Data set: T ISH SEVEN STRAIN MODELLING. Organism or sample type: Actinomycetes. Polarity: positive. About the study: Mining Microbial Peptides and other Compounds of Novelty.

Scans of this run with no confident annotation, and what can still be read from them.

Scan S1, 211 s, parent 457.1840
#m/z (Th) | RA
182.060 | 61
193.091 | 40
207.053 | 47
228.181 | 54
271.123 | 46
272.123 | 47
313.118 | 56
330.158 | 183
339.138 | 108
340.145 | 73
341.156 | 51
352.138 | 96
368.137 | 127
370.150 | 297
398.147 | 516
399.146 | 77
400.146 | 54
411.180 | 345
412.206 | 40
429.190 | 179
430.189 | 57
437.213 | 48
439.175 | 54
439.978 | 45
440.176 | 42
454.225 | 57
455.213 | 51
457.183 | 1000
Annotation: Losses from the precursor: CO to 429.190. No formula scored well. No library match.

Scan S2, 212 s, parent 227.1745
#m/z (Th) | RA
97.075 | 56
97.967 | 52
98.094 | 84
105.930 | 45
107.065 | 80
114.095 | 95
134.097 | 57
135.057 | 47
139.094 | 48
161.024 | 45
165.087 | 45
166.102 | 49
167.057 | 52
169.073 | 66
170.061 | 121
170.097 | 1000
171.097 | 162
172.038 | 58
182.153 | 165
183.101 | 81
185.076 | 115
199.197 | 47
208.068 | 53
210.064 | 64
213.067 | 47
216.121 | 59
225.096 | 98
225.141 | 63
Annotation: Composition C12H23N2O2+; not identified further. This scan alone may not settle the call. Some main peaks are unassigned, so the spectrum may be mixed.

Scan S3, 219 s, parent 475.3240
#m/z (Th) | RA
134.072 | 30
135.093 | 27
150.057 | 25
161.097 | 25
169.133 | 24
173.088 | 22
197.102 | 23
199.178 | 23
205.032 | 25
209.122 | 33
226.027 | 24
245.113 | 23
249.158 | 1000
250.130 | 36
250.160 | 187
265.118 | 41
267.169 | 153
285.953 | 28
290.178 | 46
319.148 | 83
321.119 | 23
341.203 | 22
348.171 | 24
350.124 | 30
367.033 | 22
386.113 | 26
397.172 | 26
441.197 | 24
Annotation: Best ion formula, uncertain: C24H44N4NaO4+. Another ion of the same compound would help confirm this. (p = 0.61).
Fragment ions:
  265.118: C13H17N2O4+

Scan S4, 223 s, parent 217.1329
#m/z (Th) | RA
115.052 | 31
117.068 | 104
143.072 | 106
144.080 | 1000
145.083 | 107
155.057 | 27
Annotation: Tentatively C3:0 Tryptamine, CCC(=O)NCCc1c[nH]c2ccccc12 or a related isomer (C13H16N2O, [M+H]+). (p = 0.64).
Possible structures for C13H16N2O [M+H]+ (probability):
  C3:0 Tryptamine, CCC(=O)NCCc1c[nH]c2ccccc12 19%
  1-[2-(1H-indol-3-yl)ethylamino]propan-2-one, CC(=O)CNCCc1c[nH]c2ccccc12 12%
  Nb-Acetyl-Nb-methyltryptamine, CC(=O)N(C)CCc1c[nH]c2ccccc12 4%
  not listed 65%
Fragment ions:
  117.068: C9H9+ (C4H8N2O lost)
  144.080: C10H10N+ (C3H7NO lost)

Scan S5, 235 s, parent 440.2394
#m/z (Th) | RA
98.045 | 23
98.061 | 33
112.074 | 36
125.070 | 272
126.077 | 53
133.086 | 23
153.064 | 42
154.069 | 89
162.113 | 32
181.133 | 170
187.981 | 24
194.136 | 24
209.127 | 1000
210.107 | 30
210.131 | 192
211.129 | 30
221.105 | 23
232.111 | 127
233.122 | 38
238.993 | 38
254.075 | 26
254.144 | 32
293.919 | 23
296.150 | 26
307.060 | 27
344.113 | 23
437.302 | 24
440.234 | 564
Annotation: Formula candidates: C21H34N3O7+, score 0.11. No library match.

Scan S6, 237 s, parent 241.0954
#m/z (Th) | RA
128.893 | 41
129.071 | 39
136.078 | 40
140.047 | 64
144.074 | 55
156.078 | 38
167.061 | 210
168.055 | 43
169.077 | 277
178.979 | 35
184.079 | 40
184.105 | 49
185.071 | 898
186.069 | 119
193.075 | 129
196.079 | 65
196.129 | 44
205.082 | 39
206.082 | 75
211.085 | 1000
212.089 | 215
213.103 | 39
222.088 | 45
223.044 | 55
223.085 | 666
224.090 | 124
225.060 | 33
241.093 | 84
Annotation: Losses from the precursor: H2O to 223.085, CH2O to 211.085. Formula candidates: C14H13N2O2+, score 0.79. Top candidate: [M+H]+ of C14H12N2O2. If C14H13N2O2+: peaks explained: 223.085 C14H11N2O+, 211.085 C13H11N2O+, 193.075 C13H9N2+, 185.071 C11H9N2O+, 167.061 C11H7N2+. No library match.

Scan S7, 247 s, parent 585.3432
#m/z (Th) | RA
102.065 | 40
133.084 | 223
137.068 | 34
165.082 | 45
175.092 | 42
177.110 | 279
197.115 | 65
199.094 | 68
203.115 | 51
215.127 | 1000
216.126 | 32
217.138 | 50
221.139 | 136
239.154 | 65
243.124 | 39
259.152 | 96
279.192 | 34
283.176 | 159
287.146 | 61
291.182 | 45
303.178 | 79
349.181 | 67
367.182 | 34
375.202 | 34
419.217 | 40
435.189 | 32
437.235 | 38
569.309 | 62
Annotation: Ion C27H53O13+, likely [M+H]+ of C27H52O13; structure open. This scan alone may not settle the call. (p = 0.81).
Possible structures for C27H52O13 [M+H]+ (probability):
  O=C(O)CCCCCCCC(=O)OCCOCCOCCOCCOCCOCCOCCOCCOCCO (in silico) 7%
  O=C(CCCCCCCC(=O)OCCOCCOCCOCCOCCO)OCCOCCOCCOCCO (in silico) 7%
  not listed 86%
Fragment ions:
  133.084: C6H13O3+
  197.115: C11H17O3+
  199.094: C10H15O4+
  215.127: C11H19O4+
  221.139: C10H21O5+
  259.152: C13H23O5+
  283.176: C12H27O7+
  287.146: C14H23O6+
  303.178: C15H27O6+
  349.181: C16H29O8+

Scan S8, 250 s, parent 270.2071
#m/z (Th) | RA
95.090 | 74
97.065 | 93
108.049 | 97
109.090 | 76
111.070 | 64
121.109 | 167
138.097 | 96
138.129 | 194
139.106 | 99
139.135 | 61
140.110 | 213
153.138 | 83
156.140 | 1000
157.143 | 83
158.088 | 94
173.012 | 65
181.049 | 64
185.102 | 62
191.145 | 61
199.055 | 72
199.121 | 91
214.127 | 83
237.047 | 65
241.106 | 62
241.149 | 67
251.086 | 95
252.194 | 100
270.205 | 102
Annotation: Best ion formula, uncertain: C15H28NO3+. Some main peaks are unassigned, so the spectrum may be mixed.

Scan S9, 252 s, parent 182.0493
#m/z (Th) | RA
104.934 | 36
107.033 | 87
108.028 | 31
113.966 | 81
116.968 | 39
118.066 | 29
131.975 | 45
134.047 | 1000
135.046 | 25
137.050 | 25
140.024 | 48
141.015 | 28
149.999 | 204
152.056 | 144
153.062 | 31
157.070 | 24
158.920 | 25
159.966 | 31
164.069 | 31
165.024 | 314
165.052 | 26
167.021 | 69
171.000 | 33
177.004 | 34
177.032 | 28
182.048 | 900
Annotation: Best ion formula, uncertain: C6H8N5S+. This spectrum alone may not be enough to confirm it.

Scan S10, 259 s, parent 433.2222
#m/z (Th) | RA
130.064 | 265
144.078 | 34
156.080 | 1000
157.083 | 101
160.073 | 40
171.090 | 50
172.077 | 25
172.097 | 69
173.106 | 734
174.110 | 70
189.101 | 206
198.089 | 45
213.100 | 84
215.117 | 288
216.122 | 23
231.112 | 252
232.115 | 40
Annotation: Best ion formula, uncertain: C25H29N4O3+. (p = 0.51).
Fragment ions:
  130.064: C9H8N+
  156.080: C11H10N+
  171.090: C11H11N2+
  172.097: C8H14NO3+
  173.106: C11H13N2+
  189.101: C11H13N2O+
  198.089: C13H12NO+
  213.100: C13H13N2O+
  215.117: C13H15N2O+
  231.112: C13H15N2O2+

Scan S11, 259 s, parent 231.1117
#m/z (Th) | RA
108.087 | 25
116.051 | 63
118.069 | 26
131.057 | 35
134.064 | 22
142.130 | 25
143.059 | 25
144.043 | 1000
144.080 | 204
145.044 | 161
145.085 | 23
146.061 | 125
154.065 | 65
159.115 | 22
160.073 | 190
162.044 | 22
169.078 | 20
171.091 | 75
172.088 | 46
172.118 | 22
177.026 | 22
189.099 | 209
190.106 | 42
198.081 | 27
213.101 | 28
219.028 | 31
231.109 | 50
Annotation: Ion C13H15N2O2+, likely [M+H]+ of C13H14N2O2; structure open. (p = 0.74).
Fragment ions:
  144.043: C9H6NO+ (C4H9NO lost)
  144.080: C10H10N+ (C3H5NO2 lost)
  154.065: C11H8N+ (C2H7NO2 lost)
  171.091: C11H11N2+ (C2H4O2 lost)

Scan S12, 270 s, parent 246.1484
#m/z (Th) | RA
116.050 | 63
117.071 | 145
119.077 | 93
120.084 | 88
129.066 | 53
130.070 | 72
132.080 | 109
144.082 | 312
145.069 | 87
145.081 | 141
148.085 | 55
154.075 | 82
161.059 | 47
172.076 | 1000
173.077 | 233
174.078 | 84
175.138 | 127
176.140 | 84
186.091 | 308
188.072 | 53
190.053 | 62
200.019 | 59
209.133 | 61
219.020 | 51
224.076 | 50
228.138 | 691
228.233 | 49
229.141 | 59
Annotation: Ion C15H20NO2+, likely [M+H]+ of C15H19NO2; structure open. (p = 0.82).
Fragment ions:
  132.080: C9H10N+ (C6H10O2 lost)
  161.059: C10H9O2+ (C5H11N lost)
  172.076: C11H10NO+ (C4H10O lost)
  186.091: C12H12NO+ (C3H8O lost)
  228.138: C15H18NO+ (H2O lost)

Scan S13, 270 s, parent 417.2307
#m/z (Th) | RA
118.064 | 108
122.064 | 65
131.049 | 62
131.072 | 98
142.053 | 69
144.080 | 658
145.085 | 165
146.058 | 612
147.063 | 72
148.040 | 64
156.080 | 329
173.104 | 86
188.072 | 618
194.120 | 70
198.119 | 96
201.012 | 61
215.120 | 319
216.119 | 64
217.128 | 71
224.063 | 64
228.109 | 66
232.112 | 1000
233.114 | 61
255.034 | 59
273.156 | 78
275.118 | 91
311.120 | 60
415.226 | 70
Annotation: Small ions: 156.080 C11H10N+, 144.080 C10H10N+. No formula scored well. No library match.

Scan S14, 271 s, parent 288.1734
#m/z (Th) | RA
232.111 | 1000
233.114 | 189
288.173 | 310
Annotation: Ion C21H22N+, likely [M+H]+ of C21H21N; structure open. (p = 0.78).
Fragment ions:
  232.111: C17H14N+ (C4H8 lost)
  288.173: C21H22N+ precursor

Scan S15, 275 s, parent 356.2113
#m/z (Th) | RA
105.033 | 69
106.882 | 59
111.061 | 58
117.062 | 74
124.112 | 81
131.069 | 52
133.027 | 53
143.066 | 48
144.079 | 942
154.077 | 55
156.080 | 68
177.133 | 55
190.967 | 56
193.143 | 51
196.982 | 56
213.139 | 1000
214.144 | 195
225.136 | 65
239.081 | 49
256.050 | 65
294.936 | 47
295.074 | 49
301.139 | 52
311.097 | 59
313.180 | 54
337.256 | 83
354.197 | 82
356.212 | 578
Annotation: Best ion formula, uncertain: C24H26N3+. (p = 0.67).
Fragment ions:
  124.112: C8H14N+
  144.079: C10H10N+
  156.080: C11H10N+
  213.139: C14H17N2+ (C10H9N lost)
  356.212: C24H26N3+ precursor

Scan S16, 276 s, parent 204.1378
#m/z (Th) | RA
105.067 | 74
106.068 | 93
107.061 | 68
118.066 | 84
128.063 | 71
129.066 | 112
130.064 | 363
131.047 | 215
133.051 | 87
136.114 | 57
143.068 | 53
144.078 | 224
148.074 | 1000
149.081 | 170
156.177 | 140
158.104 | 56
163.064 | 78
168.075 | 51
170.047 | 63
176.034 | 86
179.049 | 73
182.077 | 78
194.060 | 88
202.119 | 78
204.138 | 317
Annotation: Ion C13H18NO+, likely [M+H]+ of C13H17NO; structure open. (p = 0.74).
Fragment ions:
  118.066: C8H8N+ (C5H10O lost)
  130.064: C9H8N+ (C4H10O lost)
  148.074: C9H10NO+ (C4H8 lost)
  204.138: C13H18NO+ precursor

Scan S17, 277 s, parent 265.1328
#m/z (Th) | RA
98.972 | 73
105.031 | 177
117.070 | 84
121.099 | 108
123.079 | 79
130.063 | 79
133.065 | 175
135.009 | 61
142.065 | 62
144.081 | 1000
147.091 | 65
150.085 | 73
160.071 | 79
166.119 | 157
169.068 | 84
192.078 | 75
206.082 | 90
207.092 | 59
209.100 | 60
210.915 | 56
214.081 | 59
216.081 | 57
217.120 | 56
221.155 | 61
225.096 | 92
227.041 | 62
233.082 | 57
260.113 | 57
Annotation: Best ion formula, uncertain: C17H17N2O+. (p = 0.57).
Possible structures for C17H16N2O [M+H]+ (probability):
  N-[2-(1H-indol-3-yl)ethyl]benzamide, O=C(NCCc1c[nH]c2ccccc12)c1ccccc1 21%
  not listed 79%
Fragment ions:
  117.070: C9H9+ (C8H8N2O lost)
  123.079: C8H11O+ (C9H6N2 lost)
  130.063: C9H8N+ (C8H9NO lost)
  133.065: C9H9O+ (C8H8N2 lost)
  142.065: C10H8N+ (C7H9NO lost)
  144.081: C10H10N+ (C7H7NO lost)
  147.091: C9H11N2+ (C8H6O lost)
  192.078: C14H10N+ (C3H7NO lost)
  207.092: C14H11N2+ (C3H6O lost)
  216.081: C16H10N+ (CH7NO lost)

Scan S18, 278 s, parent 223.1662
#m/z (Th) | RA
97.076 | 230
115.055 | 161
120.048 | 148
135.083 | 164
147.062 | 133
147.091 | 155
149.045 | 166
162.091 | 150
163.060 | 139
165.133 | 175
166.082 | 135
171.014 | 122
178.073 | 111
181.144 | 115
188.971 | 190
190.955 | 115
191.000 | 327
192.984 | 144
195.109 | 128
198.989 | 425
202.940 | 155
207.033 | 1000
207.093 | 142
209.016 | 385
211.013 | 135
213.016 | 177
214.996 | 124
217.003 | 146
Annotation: No formula scored well. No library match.

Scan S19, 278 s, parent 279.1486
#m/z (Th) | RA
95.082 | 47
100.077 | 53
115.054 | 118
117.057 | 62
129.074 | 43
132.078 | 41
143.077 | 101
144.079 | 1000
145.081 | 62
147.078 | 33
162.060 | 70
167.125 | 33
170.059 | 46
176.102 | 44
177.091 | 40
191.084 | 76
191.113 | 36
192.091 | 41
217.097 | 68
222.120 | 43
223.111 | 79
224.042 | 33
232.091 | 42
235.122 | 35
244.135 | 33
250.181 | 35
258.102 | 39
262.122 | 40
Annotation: Ion C18H19N2O+, likely [M+H]+ of C18H18N2O; structure open. Class: Indoles and derivatives. (p = 0.89).
Possible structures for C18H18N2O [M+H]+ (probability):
  N-[2-(1H-indol-3-yl)ethyl]-2-phenylacetamide, O=C(Cc1ccccc1)NCCc1c[nH]c2ccccc12 48%
  not listed 52%
Fragment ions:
  115.054: C9H7+ (C9H12N2O lost)
  144.079: C10H10N+ (C8H9NO lost)
  170.059: C11H8NO+ (C7H11N lost)
  191.084: C15H11+ (C3H8N2O lost)
  223.111: C16H15O+ (C2H4N2 lost)
